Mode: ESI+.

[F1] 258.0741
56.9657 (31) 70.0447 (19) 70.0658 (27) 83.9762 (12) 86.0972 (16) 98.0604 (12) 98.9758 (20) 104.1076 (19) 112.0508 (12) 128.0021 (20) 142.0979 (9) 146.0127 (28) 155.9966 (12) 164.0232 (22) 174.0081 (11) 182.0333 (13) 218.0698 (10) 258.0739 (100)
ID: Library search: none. Formula: undetermined. Low-mass fragments fit 142.0979 C6H12N3O+, 112.0508 C4H6N3O+, 104.1076 C5H14NO+, 98.0604 C5H8NO+. Often a marker: 104.1076 (choline); isomers are possible. Collision energy 27.5.

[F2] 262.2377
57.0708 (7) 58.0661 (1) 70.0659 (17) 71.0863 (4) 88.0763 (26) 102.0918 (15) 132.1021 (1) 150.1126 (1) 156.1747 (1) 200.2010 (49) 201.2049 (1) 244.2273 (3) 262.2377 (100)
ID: Likely 2-[2-(2-hydroxyethoxy)ethyl-octylamino]ethanol, CCCCCCCCN(CCO)CCOCCO (C14H31NO3, [M+H]+). Confidence 0.70. Collision energy 27.5.
Chance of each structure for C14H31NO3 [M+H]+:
- 70% 2-[2-(2-hydroxyethoxy)ethyl-octylamino]ethanol, CCCCCCCCN(CCO)CCOCCO
- 30% something else
Fragment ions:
- 262.2377 C14H32NO3+ (precursor)
- 244.2273 C14H30NO2+ (loss of H2O)
- 200.2010 C12H26NO+ (piece *CCN(CCO)CCCCCCCC)
- 102.0918 C5H12NO+
- 88.0763 C4H10NO+
- 71.0863 C5H11+ (piece *CCCCC)
- 70.0659 C4H8N+
- 57.0708 C4H9+ (piece *CCCC)

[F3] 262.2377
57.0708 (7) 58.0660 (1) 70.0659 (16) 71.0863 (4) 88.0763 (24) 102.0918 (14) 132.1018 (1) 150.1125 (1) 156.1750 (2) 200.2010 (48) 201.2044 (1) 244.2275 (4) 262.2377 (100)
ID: Likely 2-[2-(2-hydroxyethoxy)ethyl-octylamino]ethanol, CCCCCCCCN(CCO)CCOCCO (C14H31NO3, [M+H]+). Class: Organonitrogen compounds. Confidence 0.70. Collision energy 27.5.
Chance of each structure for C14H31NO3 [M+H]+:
- 70% 2-[2-(2-hydroxyethoxy)ethyl-octylamino]ethanol, CCCCCCCCN(CCO)CCOCCO
- 30% something else
Fragment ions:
- 262.2377 C14H32NO3+ (precursor)
- 244.2275 C14H30NO2+ (loss of H2O)
- 200.2010 C12H26NO+ (piece *CCN(CCO)CCCCCCCC)
- 102.0918 C5H12NO+
- 88.0763 C4H10NO+
- 71.0863 C5H11+ (piece *CCCCC)
- 70.0659 C4H8N+
- 57.0708 C4H9+ (piece *CCCC)

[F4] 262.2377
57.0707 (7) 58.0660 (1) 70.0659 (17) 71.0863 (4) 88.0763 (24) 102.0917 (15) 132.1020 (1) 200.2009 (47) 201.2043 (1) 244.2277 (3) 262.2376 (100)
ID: Likely 2-[2-(2-hydroxyethoxy)ethyl-octylamino]ethanol, CCCCCCCCN(CCO)CCOCCO (C14H31NO3, [M+H]+). Class: Organonitrogen compounds. Confidence 0.70. Collision energy 27.5.
Chance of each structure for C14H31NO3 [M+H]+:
- 70% 2-[2-(2-hydroxyethoxy)ethyl-octylamino]ethanol, CCCCCCCCN(CCO)CCOCCO
- 30% something else
Fragment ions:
- 262.2376 C14H32NO3+ (precursor)
- 244.2277 C14H30NO2+ (loss of H2O)
- 200.2009 C12H26NO+ (piece *CCN(CCO)CCCCCCCC)
- 102.0917 C5H12NO+
- 88.0763 C4H10NO+
- 71.0863 C5H11+ (piece *CCCCC)
- 70.0659 C4H8N+
- 57.0707 C4H9+ (piece *CCCC)

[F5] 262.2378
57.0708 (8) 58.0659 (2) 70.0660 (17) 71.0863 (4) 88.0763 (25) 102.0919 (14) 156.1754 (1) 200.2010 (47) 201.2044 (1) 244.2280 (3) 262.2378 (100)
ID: Likely 2-[2-(2-hydroxyethoxy)ethyl-octylamino]ethanol, CCCCCCCCN(CCO)CCOCCO (C14H31NO3, [M+H]+). Class: Organonitrogen compounds. Confidence 0.70. Collision energy 27.5.
Chance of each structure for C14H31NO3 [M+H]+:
- 70% 2-[2-(2-hydroxyethoxy)ethyl-octylamino]ethanol, CCCCCCCCN(CCO)CCOCCO
- 30% something else
Fragment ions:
- 262.2378 C14H32NO3+ (precursor)
- 244.2280 C14H30NO2+ (loss of H2O)
- 200.2010 C12H26NO+ (piece *CCN(CCO)CCCCCCCC)
- 102.0919 C5H12NO+
- 88.0763 C4H10NO+
- 71.0863 C5H11+ (piece *CCCCC)
- 70.0660 C4H8N+
- 57.0708 C4H9+ (piece *CCCC)

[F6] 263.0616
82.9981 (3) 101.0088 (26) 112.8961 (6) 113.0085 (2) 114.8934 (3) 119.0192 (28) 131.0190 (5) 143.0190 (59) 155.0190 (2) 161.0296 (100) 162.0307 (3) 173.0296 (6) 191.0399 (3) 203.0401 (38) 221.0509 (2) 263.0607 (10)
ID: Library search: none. Formula: undetermined. Losses from the precursor: C2H4O2 to 203.0401, C6H10O5 to 101.0088. Collision energy 27.5.

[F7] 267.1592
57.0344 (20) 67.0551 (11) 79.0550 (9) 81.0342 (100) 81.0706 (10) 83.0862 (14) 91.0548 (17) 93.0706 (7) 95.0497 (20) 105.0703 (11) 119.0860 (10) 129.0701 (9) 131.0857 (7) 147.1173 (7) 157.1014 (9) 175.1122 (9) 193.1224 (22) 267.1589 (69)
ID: Ion C15H23O4+, likely [M+H]+ of C15H22O4; structure open. Confidence 0.75. Collision energy 27.5.
Chance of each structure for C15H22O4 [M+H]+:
- 14% O=C(CCCCCCCc1ccco1)OCC1CO1 (in silico)
- 86% something else
Fragment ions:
- 267.1589 C15H23O4+ (precursor)
- 193.1224 C12H17O2+ (loss of C3H6O2)
- 175.1122 C12H15O+ (loss of C3H8O3)
- 157.1014 C12H13+
- 147.1173 C11H15+
- 131.0857 C10H11+
- 129.0701 C10H9+
- 119.0860 C9H11+
- 105.0703 C8H9+
- 95.0497 C6H7O+
- 93.0706 C7H9+
- 91.0548 C7H7+
- 83.0862 C6H11+
- 81.0706 C6H9+
- 81.0342 C5H5O+
- 79.0550 C6H7+
- 67.0551 C5H7+
- 57.0344 C3H5O+

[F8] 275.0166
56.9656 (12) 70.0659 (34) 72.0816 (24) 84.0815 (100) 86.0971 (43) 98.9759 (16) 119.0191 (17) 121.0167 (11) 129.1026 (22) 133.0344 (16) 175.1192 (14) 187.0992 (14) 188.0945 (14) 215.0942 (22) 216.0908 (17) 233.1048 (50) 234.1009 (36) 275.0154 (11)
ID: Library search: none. Formula: undetermined. Collision energy 27.5.

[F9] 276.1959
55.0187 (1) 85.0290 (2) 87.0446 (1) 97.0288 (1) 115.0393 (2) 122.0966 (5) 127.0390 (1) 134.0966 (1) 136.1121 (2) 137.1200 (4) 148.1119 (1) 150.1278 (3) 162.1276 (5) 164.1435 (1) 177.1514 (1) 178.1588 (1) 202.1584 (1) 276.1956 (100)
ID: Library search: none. Ranked ion formulas (unconfirmed): C17H26NO2+, score 0.84. If right, neutral C17H25NO2, [M+H]+. Under C17H26NO2+: peaks explained: 202.1584 C14H20N+, 178.1588 C12H20N+, 164.1435 C11H18N+, 162.1276 C11H16N+, 150.1278 C10H16N+, 148.1119 C10H14N+, 136.1121 C9H14N+, 134.0966 C9H12N+, 122.0966 C8H12N+, 97.0288 C5H5O2+, 87.0446 C4H7O2+, 85.0290 C4H5O2+, 55.0187 C3H3O+. Collision energy 27.5.

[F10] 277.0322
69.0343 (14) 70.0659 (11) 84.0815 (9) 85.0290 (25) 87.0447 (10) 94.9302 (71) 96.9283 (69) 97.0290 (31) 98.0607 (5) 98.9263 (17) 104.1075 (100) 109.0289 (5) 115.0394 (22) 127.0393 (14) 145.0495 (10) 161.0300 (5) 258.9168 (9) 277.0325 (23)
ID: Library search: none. Formula: undetermined. Low-mass fragments fit 127.0393 C6H7O3+, 115.0394 C5H7O3+, 97.0290 C5H5O2+, 87.0447 C4H7O2+, 85.0290 C4H5O2+. Collision energy 27.5.

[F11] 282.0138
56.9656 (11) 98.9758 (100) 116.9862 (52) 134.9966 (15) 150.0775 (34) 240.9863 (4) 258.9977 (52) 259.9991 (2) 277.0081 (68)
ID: Reads as calcium adduct ion (CaC6H12NO9+). Confidence 0.74. Collision energy 27.5.

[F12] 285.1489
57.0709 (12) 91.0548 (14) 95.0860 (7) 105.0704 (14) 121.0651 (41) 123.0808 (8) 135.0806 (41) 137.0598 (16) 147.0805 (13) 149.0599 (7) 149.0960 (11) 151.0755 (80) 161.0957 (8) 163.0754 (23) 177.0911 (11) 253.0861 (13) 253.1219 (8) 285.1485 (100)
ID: Ion C18H21O3+, likely [M+H]+ of C18H20O3; structure open. Confidence 0.84. Collision energy 27.5.
Fragment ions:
- 285.1485 C18H21O3+ (precursor)
- 253.1219 C17H17O2+ (loss of CH4O)
- 177.0911 C11H13O2+
- 163.0754 C10H11O2+
- 161.0957 C11H13O+
- 151.0755 C9H11O2+
- 149.0960 C10H13O+
- 149.0599 C9H9O2+
- 147.0805 C10H11O+
- 137.0598 C8H9O2+
- 135.0806 C9H11O+
- 123.0808 C8H11O+
- 121.0651 C8H9O+
- 105.0704 C8H9+
- 95.0860 C7H11+
- 91.0548 C7H7+
- 57.0709 C4H9+

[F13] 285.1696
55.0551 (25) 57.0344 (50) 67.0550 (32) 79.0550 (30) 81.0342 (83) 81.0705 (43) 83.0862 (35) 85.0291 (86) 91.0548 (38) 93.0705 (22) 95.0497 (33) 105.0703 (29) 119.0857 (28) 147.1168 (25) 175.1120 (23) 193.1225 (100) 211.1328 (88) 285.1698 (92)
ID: Ion C15H25O5+, likely [M+H]+ of C15H24O5; structure open. Confidence 0.73. Collision energy 27.5.
Chance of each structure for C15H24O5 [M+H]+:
- 11% O=C(CCCCCCCc1ccco1)OCC(O)CO (in silico)
- 10% CCC=CCC1C(=O)CCC1CC(=O)OCC(O)CO
- 79% something else
Fragment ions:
- 285.1698 C15H25O5+ (precursor)
- 211.1328 C12H19O3+ (loss of C3H6O2)
- 193.1225 C12H17O2+ (loss of C3H8O3)
- 175.1120 C12H15O+
- 147.1168 C11H15+
- 119.0857 C9H11+
- 105.0703 C8H9+
- 95.0497 C6H7O+
- 93.0705 C7H9+
- 91.0548 C7H7+
- 85.0291 C4H5O2+
- 83.0862 C6H11+
- 81.0705 C6H9+
- 81.0342 C5H5O+
- 79.0550 C6H7+
- 67.0550 C5H7+
- 57.0344 C3H5O+
- 55.0551 C4H7+

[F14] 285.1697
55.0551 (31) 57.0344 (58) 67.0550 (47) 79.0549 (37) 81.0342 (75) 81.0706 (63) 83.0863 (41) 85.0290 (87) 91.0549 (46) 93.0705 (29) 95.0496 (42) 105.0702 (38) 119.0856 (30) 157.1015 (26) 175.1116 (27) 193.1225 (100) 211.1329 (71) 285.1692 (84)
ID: Ion C15H25O5+, likely [M+H]+ of C15H24O5; structure open. Class: Fatty Acyls. Confidence 0.73. Collision energy 27.5.
Chance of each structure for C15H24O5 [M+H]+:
- 11% O=C(CCCCCCCc1ccco1)OCC(O)CO (in silico)
- 10% CCC=CCC1C(=O)CCC1CC(=O)OCC(O)CO
- 79% something else
Fragment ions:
- 285.1692 C15H25O5+ (precursor)
- 211.1329 C12H19O3+ (loss of C3H6O2)
- 193.1225 C12H17O2+ (loss of C3H8O3)
- 175.1116 C12H15O+
- 157.1015 C12H13+
- 119.0856 C9H11+
- 105.0702 C8H9+
- 95.0496 C6H7O+
- 93.0705 C7H9+
- 91.0549 C7H7+
- 85.0290 C4H5O2+
- 83.0863 C6H11+
- 81.0706 C6H9+
- 81.0342 C5H5O+
- 79.0549 C6H7+
- 67.0550 C5H7+
- 57.0344 C3H5O+
- 55.0551 C4H7+

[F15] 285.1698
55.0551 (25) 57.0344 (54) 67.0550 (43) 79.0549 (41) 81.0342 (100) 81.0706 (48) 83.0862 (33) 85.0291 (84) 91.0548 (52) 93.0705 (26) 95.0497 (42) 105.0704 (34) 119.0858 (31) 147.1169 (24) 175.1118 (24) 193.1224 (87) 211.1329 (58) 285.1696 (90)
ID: Ion C15H25O5+, likely [M+H]+ of C15H24O5; structure open. Class: Fatty Acyls. Confidence 0.73. Collision energy 27.5.
Chance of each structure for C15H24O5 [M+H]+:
- 11% O=C(CCCCCCCc1ccco1)OCC(O)CO (in silico)
- 10% CCC=CCC1C(=O)CCC1CC(=O)OCC(O)CO
- 79% something else
Fragment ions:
- 285.1696 C15H25O5+ (precursor)
- 211.1329 C12H19O3+ (loss of C3H6O2)
- 193.1224 C12H17O2+ (loss of C3H8O3)
- 175.1118 C12H15O+
- 147.1169 C11H15+
- 119.0858 C9H11+
- 105.0704 C8H9+
- 95.0497 C6H7O+
- 93.0705 C7H9+
- 91.0548 C7H7+
- 85.0291 C4H5O2+
- 83.0862 C6H11+
- 81.0706 C6H9+
- 81.0342 C5H5O+
- 79.0549 C6H7+
- 67.0550 C5H7+
- 57.0344 C3H5O+
- 55.0551 C4H7+

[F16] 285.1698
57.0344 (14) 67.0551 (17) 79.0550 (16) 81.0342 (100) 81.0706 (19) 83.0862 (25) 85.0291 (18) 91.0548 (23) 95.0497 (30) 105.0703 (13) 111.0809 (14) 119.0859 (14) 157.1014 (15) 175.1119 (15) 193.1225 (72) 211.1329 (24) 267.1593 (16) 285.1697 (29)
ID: Ion C15H25O5+, likely [M+H]+ of C15H24O5; structure open. Confidence 0.73. Collision energy 27.5.
Chance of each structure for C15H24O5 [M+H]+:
- 11% O=C(CCCCCCCc1ccco1)OCC(O)CO (in silico)
- 10% CCC=CCC1C(=O)CCC1CC(=O)OCC(O)CO
- 79% something else
Fragment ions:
- 285.1697 C15H25O5+ (precursor)
- 267.1593 C15H23O4+ (loss of H2O)
- 211.1329 C12H19O3+ (loss of C3H6O2)
- 193.1225 C12H17O2+ (loss of C3H8O3)
- 175.1119 C12H15O+
- 157.1014 C12H13+
- 119.0859 C9H11+
- 111.0809 C7H11O+
- 105.0703 C8H9+
- 95.0497 C6H7O+
- 91.0548 C7H7+
- 85.0291 C4H5O2+
- 83.0862 C6H11+
- 81.0706 C6H9+
- 81.0342 C5H5O+
- 79.0550 C6H7+
- 67.0551 C5H7+
- 57.0344 C3H5O+

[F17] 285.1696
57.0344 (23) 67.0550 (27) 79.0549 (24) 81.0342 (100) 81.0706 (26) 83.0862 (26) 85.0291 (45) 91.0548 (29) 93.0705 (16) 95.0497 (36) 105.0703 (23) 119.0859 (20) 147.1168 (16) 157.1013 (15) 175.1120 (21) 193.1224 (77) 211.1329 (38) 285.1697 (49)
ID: Ion C15H25O5+, likely [M+H]+ of C15H24O5; structure open. Confidence 0.73. Collision energy 27.5.
Chance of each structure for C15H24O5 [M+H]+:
- 11% O=C(CCCCCCCc1ccco1)OCC(O)CO (in silico)
- 10% CCC=CCC1C(=O)CCC1CC(=O)OCC(O)CO
- 79% something else
Fragment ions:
- 285.1697 C15H25O5+ (precursor)
- 211.1329 C12H19O3+ (loss of C3H6O2)
- 193.1224 C12H17O2+ (loss of C3H8O3)
- 175.1120 C12H15O+
- 157.1013 C12H13+
- 147.1168 C11H15+
- 119.0859 C9H11+
- 105.0703 C8H9+
- 95.0497 C6H7O+
- 93.0705 C7H9+
- 91.0548 C7H7+
- 85.0291 C4H5O2+
- 83.0862 C6H11+
- 81.0706 C6H9+
- 81.0342 C5H5O+
- 79.0549 C6H7+
- 67.0550 C5H7+
- 57.0344 C3H5O+

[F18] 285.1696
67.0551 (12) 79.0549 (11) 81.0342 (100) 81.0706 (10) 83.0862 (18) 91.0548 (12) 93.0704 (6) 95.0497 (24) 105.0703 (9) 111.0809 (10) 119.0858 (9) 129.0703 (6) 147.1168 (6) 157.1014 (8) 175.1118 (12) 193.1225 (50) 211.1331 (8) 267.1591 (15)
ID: Ion C15H25O5+, likely [M+H]+ of C15H24O5; structure open. Class: Fatty Acyls. Confidence 0.72. Collision energy 27.5.
Chance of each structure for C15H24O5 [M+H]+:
- 11% O=C(CCCCCCCc1ccco1)OCC(O)CO (in silico)
- 10% CCC=CCC1C(=O)CCC1CC(=O)OCC(O)CO
- 79% something else
Fragment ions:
- 267.1591 C15H23O4+ (loss of H2O)
- 211.1331 C12H19O3+ (loss of C3H6O2)
- 193.1225 C12H17O2+ (loss of C3H8O3)
- 175.1118 C12H15O+
- 157.1014 C12H13+
- 147.1168 C11H15+
- 129.0703 C10H9+
- 119.0858 C9H11+
- 111.0809 C7H11O+
- 105.0703 C8H9+
- 95.0497 C6H7O+
- 93.0704 C7H9+
- 91.0548 C7H7+
- 83.0862 C6H11+
- 81.0706 C6H9+
- 81.0342 C5H5O+
- 79.0549 C6H7+
- 67.0551 C5H7+

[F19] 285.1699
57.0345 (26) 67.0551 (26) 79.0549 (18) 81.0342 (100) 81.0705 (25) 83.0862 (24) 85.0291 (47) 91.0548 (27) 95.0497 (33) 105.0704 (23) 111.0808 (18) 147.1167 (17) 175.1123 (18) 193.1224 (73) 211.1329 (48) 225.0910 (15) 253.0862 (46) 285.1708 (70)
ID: Ion C15H25O5+, likely [M+H]+ of C15H24O5; structure open. Confidence 0.71. Collision energy 27.5.
Chance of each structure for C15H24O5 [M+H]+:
- 11% O=C(CCCCCCCc1ccco1)OCC(O)CO (in silico)
- 10% CCC=CCC1C(=O)CCC1CC(=O)OCC(O)CO
- 79% something else
Fragment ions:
- 285.1708 C15H25O5+ (precursor)
- 211.1329 C12H19O3+ (loss of C3H6O2)
- 193.1224 C12H17O2+ (loss of C3H8O3)
- 175.1123 C12H15O+
- 147.1167 C11H15+
- 111.0808 C7H11O+
- 105.0704 C8H9+
- 95.0497 C6H7O+
- 91.0548 C7H7+
- 85.0291 C4H5O2+
- 83.0862 C6H11+
- 81.0705 C6H9+
- 81.0342 C5H5O+
- 79.0549 C6H7+
- 67.0551 C5H7+
- 57.0345 C3H5O+

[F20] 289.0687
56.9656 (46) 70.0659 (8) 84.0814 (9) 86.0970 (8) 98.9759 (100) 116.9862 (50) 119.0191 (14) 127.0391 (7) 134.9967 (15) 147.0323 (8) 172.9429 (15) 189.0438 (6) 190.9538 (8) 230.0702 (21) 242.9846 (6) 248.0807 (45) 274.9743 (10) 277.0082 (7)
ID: Reads as calcium adduct ion (CaC7H18N2O6Na+). Confidence 0.52. Collision energy 27.5.

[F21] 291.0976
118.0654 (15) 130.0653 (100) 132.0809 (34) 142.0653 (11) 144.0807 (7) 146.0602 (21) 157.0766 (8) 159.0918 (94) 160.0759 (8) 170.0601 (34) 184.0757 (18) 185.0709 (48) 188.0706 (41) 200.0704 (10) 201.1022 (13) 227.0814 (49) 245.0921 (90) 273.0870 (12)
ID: [M+H]+ of C14H14N2O5; best candidate, uncertain: Malonyltryptophan, O=C(O)CC(=O)NC(Cc1c[nH]c2ccccc12)C(=O)O. Class: Carboxylic acids and derivatives. Confidence 0.68. Collision energy 27.5.
Chance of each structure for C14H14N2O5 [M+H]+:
- 68% Malonyltryptophan, O=C(O)CC(=O)NC(Cc1c[nH]c2ccccc12)C(=O)O
- 32% something else
Fragment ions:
- 273.0870 C14H13N2O4+ (loss of H2O)
- 245.0921 C13H13N2O3+ (loss of CH2O2)
- 227.0814 C13H11N2O2+ (loss of CH2O2 + H2O)
- 201.1022 C12H13N2O+ (loss of C2H2O4)
- 200.0704 C12H10NO2+ (loss of C2H5NO3)
- 188.0706 C11H10NO2+
- 185.0709 C11H9N2O+
- 184.0757 C12H10NO+
- 170.0601 C11H8NO+
- 160.0759 C10H10NO+
- 159.0918 C10H11N2+
- 157.0766 C10H9N2+
- 146.0602 C9H8NO+
- 144.0807 C10H10N+
- 142.0653 C10H8N+
- 132.0809 C9H10N+
- 130.0653 C9H8N+
- 118.0654 C8H8N+

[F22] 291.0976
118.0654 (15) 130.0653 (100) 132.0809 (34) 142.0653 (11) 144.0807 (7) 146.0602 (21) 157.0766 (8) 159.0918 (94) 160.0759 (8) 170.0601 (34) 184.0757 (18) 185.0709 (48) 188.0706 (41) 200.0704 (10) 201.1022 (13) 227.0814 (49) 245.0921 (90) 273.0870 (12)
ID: [M+H]+ of C14H14N2O5; best candidate, uncertain: Malonyltryptophan, O=C(O)CC(=O)NC(Cc1c[nH]c2ccccc12)C(=O)O. Confidence 0.68. Collision energy 27.5.
Chance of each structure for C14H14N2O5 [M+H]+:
- 68% Malonyltryptophan, O=C(O)CC(=O)NC(Cc1c[nH]c2ccccc12)C(=O)O
- 32% something else
Fragment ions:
- 273.0870 C14H13N2O4+ (loss of H2O)
- 245.0921 C13H13N2O3+ (loss of CH2O2)
- 227.0814 C13H11N2O2+ (loss of CH2O2 + H2O)
- 201.1022 C12H13N2O+ (loss of C2H2O4)
- 200.0704 C12H10NO2+ (loss of C2H5NO3)
- 188.0706 C11H10NO2+
- 185.0709 C11H9N2O+
- 184.0757 C12H10NO+
- 170.0601 C11H8NO+
- 160.0759 C10H10NO+
- 159.0918 C10H11N2+
- 157.0766 C10H9N2+
- 146.0602 C9H8NO+
- 144.0807 C10H10N+
- 142.0653 C10H8N+
- 132.0809 C9H10N+
- 130.0653 C9H8N+
- 118.0654 C8H8N+

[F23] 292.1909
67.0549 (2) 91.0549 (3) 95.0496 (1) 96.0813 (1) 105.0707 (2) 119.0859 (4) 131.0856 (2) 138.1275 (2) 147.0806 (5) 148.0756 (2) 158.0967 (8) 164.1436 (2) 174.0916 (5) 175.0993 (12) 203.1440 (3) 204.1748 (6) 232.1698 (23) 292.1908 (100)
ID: Ion C17H26NO3+, likely [M+H]+ of C17H25NO3; structure open. Confidence 0.84. Collision energy 27.5.
Chance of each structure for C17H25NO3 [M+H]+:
- 18% CCCCCC1=C2CNC(C)(C(=O)OC)C=C2C(C)C1=O
- 82% something else
Fragment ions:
- 292.1908 C17H26NO3+ (precursor)
- 232.1698 C15H22NO+ (loss of C2H4O2)
- 204.1748 C14H22N+ (loss of C3H4O3)
- 203.1440 C14H19O+ (loss of C3H7NO2)
- 175.0993 C11H13NO+•
- 174.0916 C11H12NO+
- 164.1436 C11H18N+
- 158.0967 C11H12N+
- 148.0756 C9H10NO+
- 147.0806 C10H11O+
- 138.1275 C9H16N+
- 131.0856 C10H11+
- 119.0859 C9H11+
- 105.0707 C8H9+
- 96.0813 C6H10N+
- 95.0496 C6H7O+
- 91.0549 C7H7+
- 67.0549 C5H7+

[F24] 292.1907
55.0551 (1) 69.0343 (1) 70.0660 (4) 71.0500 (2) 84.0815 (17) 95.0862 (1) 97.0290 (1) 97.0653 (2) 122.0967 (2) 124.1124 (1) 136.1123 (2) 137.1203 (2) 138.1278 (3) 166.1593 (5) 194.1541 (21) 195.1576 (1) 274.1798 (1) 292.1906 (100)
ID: Ion C17H26NO3+, likely [M+H]+ of C17H25NO3; structure open. Confidence 0.88. Collision energy 27.5.
Chance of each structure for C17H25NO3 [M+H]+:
- 47% CC1=CC(C2OC3CCCN4CCCC4C3C2C)OC1=O
- 53% something else
Fragment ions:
- 292.1906 C17H26NO3+ (precursor)
- 274.1798 C17H24NO2+ (loss of H2O)
- 194.1541 C12H20NO+ (loss of C5H6O2)
- 166.1593 C11H20N+
- 138.1278 C9H16N+
- 136.1123 C9H14N+
- 124.1124 C8H14N+
- 122.0967 C8H12N+
- 97.0653 C6H9O+
- 97.0290 C5H5O2+
- 95.0862 C7H11+
- 84.0815 C5H10N+
- 71.0500 C4H7O+
- 70.0660 C4H8N+
- 69.0343 C4H5O+
- 55.0551 C4H7+

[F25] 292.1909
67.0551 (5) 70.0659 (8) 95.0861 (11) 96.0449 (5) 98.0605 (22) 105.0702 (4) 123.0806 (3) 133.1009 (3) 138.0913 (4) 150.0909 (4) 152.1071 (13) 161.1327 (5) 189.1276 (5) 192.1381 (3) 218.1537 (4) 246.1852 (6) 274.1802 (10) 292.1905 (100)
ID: [M+H]+ of C17H25NO3; best candidate, uncertain: Sessilifoliamide C, CCC(C1C=C(C)C(=O)O1)C1CCCCN2C(=O)CCC12. Confidence 0.52. Collision energy 27.5.
Chance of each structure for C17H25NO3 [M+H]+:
- 52% Sessilifoliamide C, CCC(C1C=C(C)C(=O)O1)C1CCCCN2C(=O)CCC12
- 3% CCC1C2CCCC(=O)N3CCC(C4C(C)C(=O)OC14)C23
- 45% something else
Fragment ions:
- 292.1905 C17H26NO3+ (precursor)
- 274.1802 C17H24NO2+ (loss of H2O)
- 246.1852 C16H24NO+ (loss of CH2O2)
- 218.1537 C14H20NO+ (loss of C3H6O2)
- 192.1381 C12H18NO+
- 189.1276 C13H17O+
- 161.1327 C12H17+
- 152.1071 C9H14NO+
- 150.0909 C9H12NO+
- 138.0913 C8H12NO+
- 133.1009 C10H13+
- 123.0806 C8H11O+
- 105.0702 C8H9+
- 98.0605 C5H8NO+
- 96.0449 C5H6NO+
- 95.0861 C7H11+
- 70.0659 C4H8N+
- 67.0551 C5H7+

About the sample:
Source given for the study: Stemona japonica
Acquired on: Q Exactive
Project: Reference metabolome of Stemona japonica, several tissues, redundant spectra removed
